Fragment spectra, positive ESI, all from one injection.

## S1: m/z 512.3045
496.294 11
495.294 39
494.294 100 C27H44NO5S+ (H2O lost)
415.338 16
414.338 47 C27H44NO2+ (H2O4S lost)
397.331 29
396.326 73
180.103 9 C10H14NO2+
112.076 20 C6H10NO+
84.081 7 C5H10N+
Which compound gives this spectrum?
C27H46NO6S+; most likely C27H45NO6S as [M+H]+. No structure assigned. (p = 0.79). RT 237 s.
Candidates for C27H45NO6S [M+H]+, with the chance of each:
CC1CNC2C(C)C3C(CC4C5CCC6CC(OS(=O)(=O)O)CCC6(C)C5CCC43C)OC2(O)C1 (in silico) (15%)
other (85%)

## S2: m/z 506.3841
471.365 45
470.366 100 C30H48NO3+ (2 H2O lost)
339.268 51
321.259 48
229.161 20
161.133 19 C12H17+
149.133 17 C11H17+
133.104 29
132.102 69 C6H14NO2+
86.097 35 C5H12N+
Which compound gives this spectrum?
[M+H]+ of C30H51NO5; probably leucinodeoxycholic acid, CC(C)CC(NC(=O)CCC(C)C1CCC2C3CCC4CC(O)CCC4(C)C3CC(O)C12C)C(=O)O or a near isomer. Class: Steroids and steroid derivatives. (p = 0.74). RT 364 s.
Candidates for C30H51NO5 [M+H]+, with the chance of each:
leucinodeoxycholic acid, CC(C)CC(NC(=O)CCC(C)C1CCC2C3CCC4CC(O)CCC4(C)C3CC(O)C12C)C(=O)O (74%)
Ile-DCA, CCC(C)C(NC(=O)CCC(C)C1CCC2C3CCC4CC(O)CCC4(C)C3CC(O)C12C)C(=O)O (3%)
other (23%)

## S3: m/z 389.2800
372.255 7 C23H34NO3+ (NH3 lost)
285.113 6
274.215 18
273.205 23
272.202 100 C18H26NO+
253.088 7
218.080 6
192.103 5 C11H14NO2+
161.059 6
124.076 6 C7H10NO+
What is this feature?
Best ion formula, uncertain: C23H37N2O3+. (p = 0.72). RT 236 s.
Candidates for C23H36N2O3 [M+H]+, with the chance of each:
o-Hydroxyfinasteride, CC(C)(CO)NC(=O)C1CCC2C3CCC4NC(=O)C=CC4(C)C3CCC12C (16%)
other (84%)

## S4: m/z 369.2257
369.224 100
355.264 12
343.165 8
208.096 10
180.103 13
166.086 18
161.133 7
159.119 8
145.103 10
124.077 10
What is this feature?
Best ion formula, uncertain: C18H34NaO6+. Another ion of the same compound would help confirm this. RT 269 s.

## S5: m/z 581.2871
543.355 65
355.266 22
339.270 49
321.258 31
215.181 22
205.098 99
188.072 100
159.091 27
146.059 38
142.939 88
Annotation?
No confident formula. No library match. RT 360 s.

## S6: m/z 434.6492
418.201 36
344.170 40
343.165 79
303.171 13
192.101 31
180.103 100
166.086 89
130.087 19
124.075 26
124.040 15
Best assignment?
Small ions: 130.087 C6H12NO2+, 124.040 C6H6NO2+. No confident formula. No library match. RT 249 s.

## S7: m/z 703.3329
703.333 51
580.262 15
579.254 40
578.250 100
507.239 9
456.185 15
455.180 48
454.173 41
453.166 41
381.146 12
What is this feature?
Candidate ion formulas, none certain: C39H45F2N4O6+ (score 0.89, explains 100%). The first would be C39H44F2N4O6 as [M+H]+. If C39H45F2N4O6+: main product ions: 454.173 C28H22F2N3O+, 453.166 C30H23F2O2+. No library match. RT 287 s.

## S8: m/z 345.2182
345.216 25 precursor
286.202 14
285.197 100 C18H25N2O+ (C2H4O2 lost)
284.203 37 C19H26NO+ (CH3NO2 lost)
219.077 17 C11H11N2O3+
206.069 13 C10H10N2O3+•
184.076 9 C12H10NO+
161.070 15
147.057 12
146.061 30 C9H8NO+
Best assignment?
C20H29N2O3+; most likely C20H28N2O3 as [M+H]+. No structure assigned. (p = 0.84). RT 314 s.

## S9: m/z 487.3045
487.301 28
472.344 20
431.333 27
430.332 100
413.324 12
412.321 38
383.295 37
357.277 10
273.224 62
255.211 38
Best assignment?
No confident formula. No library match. RT 295 s.

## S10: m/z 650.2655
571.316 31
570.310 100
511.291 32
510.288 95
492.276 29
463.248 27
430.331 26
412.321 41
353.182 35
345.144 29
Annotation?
Neutral losses: SO3 to 570.310. No confident formula. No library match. RT 247 s.

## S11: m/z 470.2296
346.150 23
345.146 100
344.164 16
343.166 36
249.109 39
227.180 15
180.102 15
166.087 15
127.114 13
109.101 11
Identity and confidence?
Small ions: 109.101 C8H13+. Candidate ion formulas, none certain: C25H32N3O6+ (score 0.36, explains 86%). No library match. RT 258 s.

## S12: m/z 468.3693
415.317 14
398.314 31
397.311 100 C27H41O2+ (H9NO3 lost)
287.204 16
255.211 16 C19H27+
253.194 12
215.180 13 C16H23+
203.181 15 C15H23+
161.132 17
95.085 14
What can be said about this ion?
Tentatively trihydroxycholestanoic acid, CC(CCCC(C)C1CCC2C3C(O)CC4CC(O)CCC4(C)C3CC(O)C12C)C(=O)O or a related isomer (C27H46O5, [M+NH4]+). Class: Steroids and steroid derivatives. (p = 0.56). RT 358 s.

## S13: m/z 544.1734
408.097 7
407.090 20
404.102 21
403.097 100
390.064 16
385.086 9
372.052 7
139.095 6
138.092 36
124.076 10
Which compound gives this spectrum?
Small ions: 138.092 C8H12NO+, 124.076 C7H10NO+. No confident formula. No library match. RT 173 s.

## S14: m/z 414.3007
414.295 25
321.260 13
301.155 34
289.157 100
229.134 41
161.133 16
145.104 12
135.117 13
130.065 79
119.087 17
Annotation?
Best ion formula, uncertain: C26H40NO3+. May be an in-source fragment. RT 318 s.

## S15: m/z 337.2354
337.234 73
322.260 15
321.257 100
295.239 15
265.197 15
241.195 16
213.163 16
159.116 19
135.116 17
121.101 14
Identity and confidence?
Small ions: 121.101 C9H13+. No confident formula. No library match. RT 327 s.

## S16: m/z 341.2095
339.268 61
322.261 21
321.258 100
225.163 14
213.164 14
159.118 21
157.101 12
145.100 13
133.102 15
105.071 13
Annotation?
Ion formula C20H30NaO3+; adduct and structure open. Another ion of the same compound would help confirm this. Much of the strong signal is not assigned to this ion. RT 349 s.

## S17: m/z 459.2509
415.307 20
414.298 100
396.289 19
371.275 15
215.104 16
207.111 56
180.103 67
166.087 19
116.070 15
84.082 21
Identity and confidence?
Small ions: 116.070 C5H10NO2+, 84.082 C5H10N+. No confident formula. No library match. RT 225 s.

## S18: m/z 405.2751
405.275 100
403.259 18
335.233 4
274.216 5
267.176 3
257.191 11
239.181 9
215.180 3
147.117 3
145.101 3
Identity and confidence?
Candidate ion formulas, none certain: C23H37N2O4+ (score 0.69, explains 95%). The first would be C23H36N2O4 as [M+H]+. If C23H37N2O4+: main product ions: 335.233 C19H31N2O3+, 274.216 C18H28NO+, 257.191 C18H25O+, 239.181 C18H23+, 215.180 C16H23+, 147.117 C11H15+, 145.101 C11H13+. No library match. RT 260 s.

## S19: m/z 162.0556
162.056 28 precursor
145.050 5
144.045 62 C9H6NO+ (H2O lost)
134.062 12
126.037 13
117.055 6
116.050 100 C8H6N+ (CH2O2 lost)
107.048 10
91.056 6
89.040 30
Identity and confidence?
Ion formula C9H8NO2+; adduct and structure open. Class: Quinolines and derivatives. A better scan would help confirm this. (p = 0.98). RT 86 s.

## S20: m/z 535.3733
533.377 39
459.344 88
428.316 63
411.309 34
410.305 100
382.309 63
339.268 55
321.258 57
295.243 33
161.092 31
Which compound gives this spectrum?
No confident formula. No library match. RT 321 s.

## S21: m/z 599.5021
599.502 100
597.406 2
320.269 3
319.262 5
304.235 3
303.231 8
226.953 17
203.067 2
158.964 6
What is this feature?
Best ion formula, uncertain: C37H68NaO4+. RT 703 s.

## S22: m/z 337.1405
229.100 20
188.070 100 C11H10NO2+
168.082 20 C12H10N+
146.060 64 C9H8NO+
144.083 23
142.050 19 C6H8NO3+
132.081 27 C9H10N+
130.064 30
120.082 23 C8H10N+
118.066 28 C8H8N+
Best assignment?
Tentatively NC(Cc1cn(C2OCC(O)C(O)C2O)c2ccccc12)C(=O)O or a related isomer (C16H20N2O6, [M+H]+). (p = 0.51). RT 53 s.
Candidates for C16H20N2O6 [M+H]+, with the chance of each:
NC(Cc1cn(C2OCC(O)C(O)C2O)c2ccccc12)C(=O)O (21%)
NC(Cc1cn(C2OC(CO)C(O)C2O)c2ccccc12)C(=O)O (in silico) (10%)
other (69%)

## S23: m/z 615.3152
615.313 36
490.234 8
326.158 9
325.154 49 C17H22N2NaO3+
314.156 21
313.154 100
281.164 5
202.084 46 C10H13NNaO2+
190.088 5
146.058 5 C7H9NNaO+
Identity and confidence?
Likely Urobilinogen, CCC1=C(C)C(Cc2[nH]c(Cc3[nH]c(CC4NC(=O)C(C)=C4CC)c(C)c3CCC(=O)O)c(CCC(=O)O)c2C)NC1=O (C33H44N4O6, [M+Na]+). (p = 0.71). RT 315 s.
Candidates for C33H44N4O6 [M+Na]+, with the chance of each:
Urobilinogen, CCC1=C(C)C(Cc2[nH]c(Cc3[nH]c(CC4NC(=O)C(C)=C4CC)c(C)c3CCC(=O)O)c(CCC(=O)O)c2C)NC1=O (71%)
CCC1=C(C)C(Cc2[nH]c(Cc3[nH]c(CC4NC(=O)C(CC)=C4C)c(C)c3CCC(=O)O)c(CCC(=O)O)c2C)NC1=O (8%)
other (21%)

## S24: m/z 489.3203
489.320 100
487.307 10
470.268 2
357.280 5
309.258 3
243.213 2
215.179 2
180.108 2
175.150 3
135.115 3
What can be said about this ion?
Best ion formula, uncertain: C27H46NaO6+. RT 313 s.

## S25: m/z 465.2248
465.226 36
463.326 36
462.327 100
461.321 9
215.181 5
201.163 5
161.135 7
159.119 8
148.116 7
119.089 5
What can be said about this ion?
Best ion formula, uncertain: C26H34NaO6+. Another ion of the same compound would help confirm this. Much of the strong signal is not assigned to this ion. RT 300 s.

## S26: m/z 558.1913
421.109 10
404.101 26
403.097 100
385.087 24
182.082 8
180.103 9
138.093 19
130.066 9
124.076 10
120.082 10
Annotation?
Small ions: 138.093 C8H12NO+, 130.066 C9H8N+, 124.076 C7H10NO+, 120.082 C8H10N+. No confident formula. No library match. RT 196 s.

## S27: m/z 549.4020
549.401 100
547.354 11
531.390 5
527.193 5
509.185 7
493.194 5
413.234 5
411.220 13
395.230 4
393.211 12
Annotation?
Best ion formula, uncertain: C30H53N4O5+. A better scan would help confirm this. RT 284 s.

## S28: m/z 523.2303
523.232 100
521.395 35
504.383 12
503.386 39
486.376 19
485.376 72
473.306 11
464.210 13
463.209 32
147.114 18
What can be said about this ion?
Neutral losses: C2H4O2 to 463.209. No confident formula. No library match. RT 287 s.

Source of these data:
Source: Homo sapiens
Mass spectrometer: maXis
Preparation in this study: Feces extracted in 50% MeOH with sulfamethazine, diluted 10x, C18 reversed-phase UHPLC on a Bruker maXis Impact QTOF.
Extract: 50% methanol
Treatment: no buffer
Clinical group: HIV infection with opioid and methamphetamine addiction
Material: feces
Method: C18 RP-UHPLC, Bruker maXis Impact
Dataset: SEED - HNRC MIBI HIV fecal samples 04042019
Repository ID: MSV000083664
